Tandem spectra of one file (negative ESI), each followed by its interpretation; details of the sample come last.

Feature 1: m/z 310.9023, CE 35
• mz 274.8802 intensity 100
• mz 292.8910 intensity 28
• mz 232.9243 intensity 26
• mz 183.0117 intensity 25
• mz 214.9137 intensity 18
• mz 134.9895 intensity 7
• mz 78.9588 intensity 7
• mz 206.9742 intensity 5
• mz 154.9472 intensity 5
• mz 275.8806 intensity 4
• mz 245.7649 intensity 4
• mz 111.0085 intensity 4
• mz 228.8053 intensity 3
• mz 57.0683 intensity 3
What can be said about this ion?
Reads as inorganic or metal-containing ion. (p = 0.80). RT 12.3 min.

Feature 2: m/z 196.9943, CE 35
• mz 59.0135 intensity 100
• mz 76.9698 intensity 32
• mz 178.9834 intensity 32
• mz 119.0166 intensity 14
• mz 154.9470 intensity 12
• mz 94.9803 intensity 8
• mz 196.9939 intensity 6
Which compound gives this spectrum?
Tentative formulas, best first: C5H9O4S2- (score 0.58, explains 72%). The first would be C5H10O4S2 as [M-H]-. If C5H9O4S2-: fragments: 178.9834 C5H7O3S2-, 154.9470 C2H3O4S2-, 119.0166 C4H7O2S-, 94.9803 CH3O3S-, 76.9698 CHO2S-, 59.0135 C2H3O2-. Losses from the precursor: H2O to 178.9834, C3H6 to 154.9470. RT 12.3 min.

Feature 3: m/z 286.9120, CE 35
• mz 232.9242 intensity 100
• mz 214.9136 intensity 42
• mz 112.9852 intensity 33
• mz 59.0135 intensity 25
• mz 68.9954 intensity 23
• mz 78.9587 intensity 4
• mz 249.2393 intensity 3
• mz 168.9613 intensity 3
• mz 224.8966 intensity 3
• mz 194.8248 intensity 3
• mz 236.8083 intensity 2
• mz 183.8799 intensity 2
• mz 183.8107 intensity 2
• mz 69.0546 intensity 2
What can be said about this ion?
Reads as inorganic or metal-containing ion. (p = 0.80). RT 12.3 min.

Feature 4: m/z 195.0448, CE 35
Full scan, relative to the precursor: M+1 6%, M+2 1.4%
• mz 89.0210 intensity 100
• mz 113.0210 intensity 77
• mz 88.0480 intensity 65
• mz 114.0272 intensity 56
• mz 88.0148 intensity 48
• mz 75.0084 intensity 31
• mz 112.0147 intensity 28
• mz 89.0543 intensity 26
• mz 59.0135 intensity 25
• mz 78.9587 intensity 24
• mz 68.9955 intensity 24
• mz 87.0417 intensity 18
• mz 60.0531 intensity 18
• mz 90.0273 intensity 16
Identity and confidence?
Best ion formula, uncertain: C5H11N2O4S-. This spectrum alone may not be enough to confirm it. Much of the strong signal is not assigned to this ion. RT 12.3 min.

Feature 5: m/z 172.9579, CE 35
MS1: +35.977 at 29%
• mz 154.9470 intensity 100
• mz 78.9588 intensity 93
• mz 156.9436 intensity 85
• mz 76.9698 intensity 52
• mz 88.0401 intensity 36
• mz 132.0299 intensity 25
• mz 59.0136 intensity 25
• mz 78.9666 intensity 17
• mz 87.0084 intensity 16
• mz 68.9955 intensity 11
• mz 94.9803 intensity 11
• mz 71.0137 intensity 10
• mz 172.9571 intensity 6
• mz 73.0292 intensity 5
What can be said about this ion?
Reads as inorganic or metal-containing ion. (p = 0.80). RT 12.3 min.

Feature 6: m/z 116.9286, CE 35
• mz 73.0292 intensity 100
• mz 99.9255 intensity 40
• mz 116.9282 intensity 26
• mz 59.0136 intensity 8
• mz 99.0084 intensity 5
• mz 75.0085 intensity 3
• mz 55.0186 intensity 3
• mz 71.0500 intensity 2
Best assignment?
No annotation. The spectrum may be mixed. RT 12.3 min.

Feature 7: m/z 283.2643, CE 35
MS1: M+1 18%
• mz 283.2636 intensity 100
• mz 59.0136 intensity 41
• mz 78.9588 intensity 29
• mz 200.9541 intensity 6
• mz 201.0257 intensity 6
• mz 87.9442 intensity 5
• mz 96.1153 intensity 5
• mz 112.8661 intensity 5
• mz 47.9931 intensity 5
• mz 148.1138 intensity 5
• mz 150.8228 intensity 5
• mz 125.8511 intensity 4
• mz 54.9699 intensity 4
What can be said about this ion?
[M-H]- of C18H36O2; a weak lead is stearic acid, CCCCCCCCCCCCCCCCCC(=O)O or something close to it. RT 12.3 min.

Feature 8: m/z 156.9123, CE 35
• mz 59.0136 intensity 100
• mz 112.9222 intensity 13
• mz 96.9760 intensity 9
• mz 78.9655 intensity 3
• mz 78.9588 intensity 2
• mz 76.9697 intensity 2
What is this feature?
Reads as inorganic or metal-containing ion. This scan alone may not settle the call. (p = 0.78) The spectrum may be mixed. RT 12.3 min.

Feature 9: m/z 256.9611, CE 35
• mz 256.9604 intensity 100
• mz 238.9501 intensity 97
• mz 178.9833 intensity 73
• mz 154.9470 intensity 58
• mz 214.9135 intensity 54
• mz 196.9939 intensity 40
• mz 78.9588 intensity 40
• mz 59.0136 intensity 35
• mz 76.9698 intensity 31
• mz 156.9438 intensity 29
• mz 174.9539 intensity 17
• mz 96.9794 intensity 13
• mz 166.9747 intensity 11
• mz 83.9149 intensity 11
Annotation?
Reads as inorganic or metal-containing ion. (p = 0.80). RT 12.3 min.

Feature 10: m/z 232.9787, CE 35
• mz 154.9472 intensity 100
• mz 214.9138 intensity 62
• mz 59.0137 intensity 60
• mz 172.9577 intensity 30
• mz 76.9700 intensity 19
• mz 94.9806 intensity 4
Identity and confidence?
Reads as inorganic or metal-containing ion. (p = 0.80) The spectrum may be mixed. RT 12.3 min.

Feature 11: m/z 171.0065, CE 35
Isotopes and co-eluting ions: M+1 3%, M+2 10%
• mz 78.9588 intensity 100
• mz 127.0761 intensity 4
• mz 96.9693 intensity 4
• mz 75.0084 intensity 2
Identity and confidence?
Ion C3H8O6P-, likely [M-H]- of C3H9O6P; structure open. This scan alone may not settle the call. (p = 0.93). RT 12.4 min.
Structure candidates for C3H9O6P [M-H]-, most likely first: 29% Glycerol 3-phosphate, O=P(O)(O)OCC(O)CO; 12% Glycerol 2-phosphate, O=P(O)(O)OC(CO)CO; 3% 1,1-dihydroxypropan-2-yl dihydrogen phosphate, CC(OP(=O)(O)O)C(O)O; 56% none of these
Annotated peaks: 78.9588: O3P- loss of C3H8O3; 96.9693: H2O4P- loss of C3H6O2

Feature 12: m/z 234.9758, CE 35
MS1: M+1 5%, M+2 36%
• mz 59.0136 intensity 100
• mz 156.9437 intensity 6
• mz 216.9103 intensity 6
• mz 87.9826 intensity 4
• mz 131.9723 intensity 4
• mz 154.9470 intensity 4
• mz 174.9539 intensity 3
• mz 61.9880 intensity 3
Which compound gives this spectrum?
Tentative formulas, best first: C6H4ClN2O6- (score 0.24, explains 47%). Low-mass fragments fit 59.0136 C2H3O2-. RT 12.4 min.

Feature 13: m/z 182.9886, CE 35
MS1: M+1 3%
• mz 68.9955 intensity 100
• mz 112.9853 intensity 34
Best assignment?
Best ion formula, uncertain: C3HF6O2-. (p = 0.86). RT 12.4 min.
Annotated peaks: 68.9955: CF3- loss of C2HF3O2; 112.9853: C2F3O2- loss of CHF3

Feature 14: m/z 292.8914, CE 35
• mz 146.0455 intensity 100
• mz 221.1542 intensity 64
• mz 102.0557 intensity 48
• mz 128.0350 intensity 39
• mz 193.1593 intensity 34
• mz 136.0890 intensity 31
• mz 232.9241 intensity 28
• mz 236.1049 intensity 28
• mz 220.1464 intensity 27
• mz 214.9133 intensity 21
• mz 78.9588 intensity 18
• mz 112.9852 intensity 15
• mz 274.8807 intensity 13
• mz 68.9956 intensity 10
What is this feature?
No confident match or formula. The spectrum may be mixed. RT 12.4 min.

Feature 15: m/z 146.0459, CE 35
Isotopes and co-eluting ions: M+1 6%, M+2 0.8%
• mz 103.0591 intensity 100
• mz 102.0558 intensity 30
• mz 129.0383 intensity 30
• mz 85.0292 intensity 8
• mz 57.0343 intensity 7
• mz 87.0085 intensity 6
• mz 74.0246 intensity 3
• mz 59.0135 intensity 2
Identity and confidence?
Composition C5H8NO4-; not identified further. Much of the strong signal is not assigned to this ion. RT 12.4 min.

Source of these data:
Organism: Homo sapiens
Acquired on: Thermo Orbitrap Fusion Lumos Tribrid
Study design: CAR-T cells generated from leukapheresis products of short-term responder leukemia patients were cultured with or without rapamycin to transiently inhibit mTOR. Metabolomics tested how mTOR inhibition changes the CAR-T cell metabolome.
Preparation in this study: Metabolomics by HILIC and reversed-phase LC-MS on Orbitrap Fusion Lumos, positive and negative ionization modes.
Method: HILIC negative mode
Material: CAR-T cells
Health: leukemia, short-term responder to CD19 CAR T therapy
Treatment: rapamycin (mTOR inhibitor)
Project: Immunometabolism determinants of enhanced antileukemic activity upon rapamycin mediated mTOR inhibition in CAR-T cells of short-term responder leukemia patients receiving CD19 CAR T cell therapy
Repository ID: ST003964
